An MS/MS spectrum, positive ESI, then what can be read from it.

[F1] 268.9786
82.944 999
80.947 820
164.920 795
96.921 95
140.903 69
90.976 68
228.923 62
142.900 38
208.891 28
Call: Likely inorganic or metal-containing ion. (p = 0.65). tR 0.6 min.

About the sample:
Source given for the study: environmental samples
Instrument: LTQ Orbitrap Elite
Sample: method: LC-MS/MS positive mode, LTQ Orbitrap Elite; extract: PPL solid-phase extraction; setting: pier ocean water; site: Imperial Beach; material: seawater or river water; latitude and longitude as deposited: 32.58 N, 117.14 W
Study: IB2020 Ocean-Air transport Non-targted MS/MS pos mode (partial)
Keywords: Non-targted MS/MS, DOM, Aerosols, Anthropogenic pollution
